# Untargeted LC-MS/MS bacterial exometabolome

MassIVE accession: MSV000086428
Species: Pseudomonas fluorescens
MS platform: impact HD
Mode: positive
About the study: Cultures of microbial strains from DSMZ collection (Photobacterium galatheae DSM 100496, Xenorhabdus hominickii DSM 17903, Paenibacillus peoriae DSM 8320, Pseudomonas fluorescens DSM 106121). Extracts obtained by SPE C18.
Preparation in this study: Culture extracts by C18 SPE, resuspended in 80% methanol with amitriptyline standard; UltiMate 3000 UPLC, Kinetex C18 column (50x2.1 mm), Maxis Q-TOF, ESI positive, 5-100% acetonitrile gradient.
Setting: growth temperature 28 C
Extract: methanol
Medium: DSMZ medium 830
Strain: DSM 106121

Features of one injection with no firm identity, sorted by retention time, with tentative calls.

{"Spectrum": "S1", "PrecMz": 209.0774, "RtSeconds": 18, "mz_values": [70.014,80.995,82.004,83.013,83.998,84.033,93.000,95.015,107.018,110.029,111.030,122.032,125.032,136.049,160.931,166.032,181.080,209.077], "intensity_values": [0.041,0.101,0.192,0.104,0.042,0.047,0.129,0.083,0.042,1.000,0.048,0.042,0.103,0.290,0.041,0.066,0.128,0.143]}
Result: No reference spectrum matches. Candidate ion formulas, none certain: C8H18O2PS+, score 0.23. Small ions: 83.013 C4H3O2+.

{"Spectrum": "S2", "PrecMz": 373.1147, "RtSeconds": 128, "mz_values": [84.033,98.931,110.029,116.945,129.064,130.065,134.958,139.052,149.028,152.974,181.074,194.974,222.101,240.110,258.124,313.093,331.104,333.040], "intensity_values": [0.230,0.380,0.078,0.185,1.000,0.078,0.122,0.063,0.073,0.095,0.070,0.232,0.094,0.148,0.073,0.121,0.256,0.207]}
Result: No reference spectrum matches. No formula scored well. Neutral losses: C2H2O to 331.104, C2H4O2 to 313.093.

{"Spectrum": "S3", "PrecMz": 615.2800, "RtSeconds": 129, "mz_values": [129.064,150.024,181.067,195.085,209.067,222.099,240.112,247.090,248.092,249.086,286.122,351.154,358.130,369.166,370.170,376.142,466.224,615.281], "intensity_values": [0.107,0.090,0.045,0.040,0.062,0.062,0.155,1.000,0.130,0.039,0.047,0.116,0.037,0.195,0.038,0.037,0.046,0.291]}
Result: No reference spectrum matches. No formula scored well.

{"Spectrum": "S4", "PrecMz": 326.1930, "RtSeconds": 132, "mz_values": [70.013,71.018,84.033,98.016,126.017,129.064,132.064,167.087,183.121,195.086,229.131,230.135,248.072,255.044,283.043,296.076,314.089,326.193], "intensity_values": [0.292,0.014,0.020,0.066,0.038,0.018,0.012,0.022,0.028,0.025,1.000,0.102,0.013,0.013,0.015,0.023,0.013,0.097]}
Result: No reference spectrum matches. No formula scored well.

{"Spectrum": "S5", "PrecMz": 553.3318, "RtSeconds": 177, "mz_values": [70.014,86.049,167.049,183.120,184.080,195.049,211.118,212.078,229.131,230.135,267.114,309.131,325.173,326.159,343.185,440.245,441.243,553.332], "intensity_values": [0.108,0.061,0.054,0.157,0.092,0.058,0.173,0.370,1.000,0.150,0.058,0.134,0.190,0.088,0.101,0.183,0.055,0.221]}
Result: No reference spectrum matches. No formula scored well.

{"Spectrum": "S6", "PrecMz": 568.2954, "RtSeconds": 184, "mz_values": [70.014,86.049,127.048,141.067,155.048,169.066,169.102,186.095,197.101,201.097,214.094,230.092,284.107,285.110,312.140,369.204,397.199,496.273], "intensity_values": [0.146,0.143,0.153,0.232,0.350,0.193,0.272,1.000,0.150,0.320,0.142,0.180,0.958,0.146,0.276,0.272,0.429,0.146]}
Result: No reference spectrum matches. No formula scored well. Small ions: 169.102 C13H13+.

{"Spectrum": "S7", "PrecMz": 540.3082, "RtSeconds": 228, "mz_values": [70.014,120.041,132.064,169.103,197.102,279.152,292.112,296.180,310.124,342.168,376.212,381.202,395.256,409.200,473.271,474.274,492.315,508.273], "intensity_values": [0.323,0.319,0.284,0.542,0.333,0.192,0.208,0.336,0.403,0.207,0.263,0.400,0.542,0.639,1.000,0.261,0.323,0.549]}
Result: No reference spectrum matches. No formula scored well. Small ions: 132.064 C5H10NO3+.

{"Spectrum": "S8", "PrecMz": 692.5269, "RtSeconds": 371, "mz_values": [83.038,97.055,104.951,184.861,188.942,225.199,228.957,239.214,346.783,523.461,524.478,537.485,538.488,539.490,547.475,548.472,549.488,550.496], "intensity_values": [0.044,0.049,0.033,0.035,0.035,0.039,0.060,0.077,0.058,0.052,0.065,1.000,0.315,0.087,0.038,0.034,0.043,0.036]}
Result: Tentative composition C37H75NO8P+. Estimated probability 0.80.
Fragment ions: m/z 549.488 C35H65O4+ (C2H10NO4P lost); m/z 537.485 C34H65O4+ (C3H10NO4P lost)

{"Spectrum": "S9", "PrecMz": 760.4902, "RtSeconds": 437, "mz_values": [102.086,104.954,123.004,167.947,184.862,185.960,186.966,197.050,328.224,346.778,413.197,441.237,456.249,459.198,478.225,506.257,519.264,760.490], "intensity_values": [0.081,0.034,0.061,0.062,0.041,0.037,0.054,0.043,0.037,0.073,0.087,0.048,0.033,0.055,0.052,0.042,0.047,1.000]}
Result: Tentative composition C41H72NNaO8P+. This scan alone may not settle the call.

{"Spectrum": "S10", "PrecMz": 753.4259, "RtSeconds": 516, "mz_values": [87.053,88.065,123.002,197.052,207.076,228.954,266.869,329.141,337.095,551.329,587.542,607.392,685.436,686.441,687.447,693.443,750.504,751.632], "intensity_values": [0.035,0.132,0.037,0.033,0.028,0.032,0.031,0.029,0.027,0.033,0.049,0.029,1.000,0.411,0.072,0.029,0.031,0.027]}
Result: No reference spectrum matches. No formula scored well.

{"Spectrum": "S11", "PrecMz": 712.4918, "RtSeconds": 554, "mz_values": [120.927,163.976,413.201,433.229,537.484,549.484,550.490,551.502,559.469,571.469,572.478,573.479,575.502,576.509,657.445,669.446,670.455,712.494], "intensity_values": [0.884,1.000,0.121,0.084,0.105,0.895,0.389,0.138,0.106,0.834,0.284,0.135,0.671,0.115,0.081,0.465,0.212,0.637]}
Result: Tentative composition C37H72NNaO8P+. Estimated probability 0.89.
Fragment ions: m/z 712.494 C37H72NNaO8P+ precursor; m/z 669.446 C35H67NaO8P+ (C2H5N lost); m/z 576.509 C33H71NO4P+ (C4HNaO4 lost); m/z 575.502 C35H68NaO4+ (C2H4NO4P lost); m/z 571.469 C35H64NaO4+ (C2H8NO4P lost); m/z 433.229 C19H39NaO7P+

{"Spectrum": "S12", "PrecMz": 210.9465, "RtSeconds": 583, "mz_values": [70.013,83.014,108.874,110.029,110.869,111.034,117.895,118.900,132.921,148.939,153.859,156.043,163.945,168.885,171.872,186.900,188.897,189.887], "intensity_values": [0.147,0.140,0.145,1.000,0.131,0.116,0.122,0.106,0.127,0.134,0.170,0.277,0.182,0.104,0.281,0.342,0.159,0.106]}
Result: Reads as inorganic or metal-containing ion. Estimated probability 0.80.
